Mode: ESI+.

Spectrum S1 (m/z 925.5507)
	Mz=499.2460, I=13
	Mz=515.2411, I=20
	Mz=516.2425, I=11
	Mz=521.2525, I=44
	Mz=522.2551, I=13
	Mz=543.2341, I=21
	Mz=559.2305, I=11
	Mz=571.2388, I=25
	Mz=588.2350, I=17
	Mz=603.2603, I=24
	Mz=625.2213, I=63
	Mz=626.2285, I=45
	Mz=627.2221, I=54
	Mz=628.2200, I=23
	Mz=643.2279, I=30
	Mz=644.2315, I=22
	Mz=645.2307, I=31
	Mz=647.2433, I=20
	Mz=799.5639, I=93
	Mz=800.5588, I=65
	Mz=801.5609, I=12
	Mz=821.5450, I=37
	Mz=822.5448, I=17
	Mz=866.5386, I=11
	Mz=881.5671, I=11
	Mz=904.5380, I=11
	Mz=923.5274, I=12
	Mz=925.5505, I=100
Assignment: Tentatively C=Cc1c(C)c2cc3nc(c4c5nc(cc6[nH]c(cc1[nH]2)c(C)c6CC)C(C)=C5C(=O)OC4(O)C(=O)OC)C(CCC(=O)OCC=C(C)CCCC(C)CCCC(C)CCCC(C)C)C3C or a related isomer (C55H74N4O7, [M+Na]+). This scan alone may not settle the call. tR 715 s.
Candidates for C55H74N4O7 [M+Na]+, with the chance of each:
C=Cc1c(C)c2cc3nc(c4c5nc(cc6[nH]c(cc1[nH]2)c(C)c6CC)C(C)=C5C(=O)OC4(O)C(=O)OC)C(CCC(=O)OCC=C(C)CCCC(C)CCCC(C)CCCC(C)C)C3C, p=65%
something else, p=35%
Peaks:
625.2213: C38H34NaO7+
626.2285: C36H33N3NaO6+
627.2221: C35H32N4NaO6+
644.2315: C36H35N3NaO7+
645.2307: C35H34N4NaO7+
925.5505: C55H74N4NaO7+ precursor

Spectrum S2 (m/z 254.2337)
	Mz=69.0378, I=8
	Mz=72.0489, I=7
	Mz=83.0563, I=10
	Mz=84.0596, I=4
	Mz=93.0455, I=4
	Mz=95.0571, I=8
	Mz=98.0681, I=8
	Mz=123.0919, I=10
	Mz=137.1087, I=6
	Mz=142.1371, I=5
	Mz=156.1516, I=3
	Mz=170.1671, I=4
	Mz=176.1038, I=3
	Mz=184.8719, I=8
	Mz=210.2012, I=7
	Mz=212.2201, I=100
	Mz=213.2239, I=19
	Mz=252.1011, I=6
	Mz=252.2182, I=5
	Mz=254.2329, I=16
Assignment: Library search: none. Formula: undetermined. Precursor loses C2H2O to 212.2201. Low-mass fragments fit 137.1087 C8H13N2+, 123.0919 C7H11N2+. tR 731 s.

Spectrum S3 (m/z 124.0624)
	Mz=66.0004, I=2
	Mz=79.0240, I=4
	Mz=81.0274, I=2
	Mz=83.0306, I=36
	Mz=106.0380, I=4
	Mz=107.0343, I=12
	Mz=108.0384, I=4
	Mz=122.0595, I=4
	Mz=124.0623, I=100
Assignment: Ion formula probably C4H6N5+. Possibly formed in the source. tR 733 s.

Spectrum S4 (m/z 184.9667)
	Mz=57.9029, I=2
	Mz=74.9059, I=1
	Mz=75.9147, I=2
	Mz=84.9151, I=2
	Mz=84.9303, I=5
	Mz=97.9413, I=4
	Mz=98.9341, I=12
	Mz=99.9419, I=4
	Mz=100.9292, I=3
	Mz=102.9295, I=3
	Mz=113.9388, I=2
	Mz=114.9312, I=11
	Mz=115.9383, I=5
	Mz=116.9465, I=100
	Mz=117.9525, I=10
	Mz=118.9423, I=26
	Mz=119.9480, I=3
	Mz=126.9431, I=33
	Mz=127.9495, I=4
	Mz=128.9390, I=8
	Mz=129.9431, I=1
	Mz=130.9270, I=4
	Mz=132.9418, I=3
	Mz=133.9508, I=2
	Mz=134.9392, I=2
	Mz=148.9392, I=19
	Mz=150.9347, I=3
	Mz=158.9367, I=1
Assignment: Reads as inorganic or metal-containing ion. tR 739 s.

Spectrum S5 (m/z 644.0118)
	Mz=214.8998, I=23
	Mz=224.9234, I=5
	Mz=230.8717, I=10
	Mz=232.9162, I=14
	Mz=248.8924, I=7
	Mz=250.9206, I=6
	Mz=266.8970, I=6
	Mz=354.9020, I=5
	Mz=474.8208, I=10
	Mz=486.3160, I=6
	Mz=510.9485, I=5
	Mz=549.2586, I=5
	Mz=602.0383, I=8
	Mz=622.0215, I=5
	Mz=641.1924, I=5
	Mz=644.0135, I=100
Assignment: Reads as inorganic or metal-containing ion. This scan alone may not settle the call. tR 743 s.

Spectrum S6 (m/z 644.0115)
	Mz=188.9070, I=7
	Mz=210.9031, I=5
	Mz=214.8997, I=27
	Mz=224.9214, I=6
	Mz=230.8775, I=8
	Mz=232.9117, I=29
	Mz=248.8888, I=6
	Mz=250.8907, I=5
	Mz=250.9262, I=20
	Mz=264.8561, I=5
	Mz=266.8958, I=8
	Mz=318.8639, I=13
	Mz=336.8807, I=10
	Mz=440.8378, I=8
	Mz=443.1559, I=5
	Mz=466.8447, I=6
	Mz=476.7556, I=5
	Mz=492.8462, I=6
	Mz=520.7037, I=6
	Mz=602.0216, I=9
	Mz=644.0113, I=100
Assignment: Reads as inorganic or metal-containing ion. This scan alone may not settle the call. tR 743 s.

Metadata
Sample origin: Cyanobacteria
Mass spectrometer: maXis
Study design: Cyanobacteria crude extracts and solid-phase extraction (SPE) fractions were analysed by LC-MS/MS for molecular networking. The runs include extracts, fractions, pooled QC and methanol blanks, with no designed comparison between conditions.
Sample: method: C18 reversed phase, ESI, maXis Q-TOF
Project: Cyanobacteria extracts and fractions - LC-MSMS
Tags: Cyanobacteria
Repository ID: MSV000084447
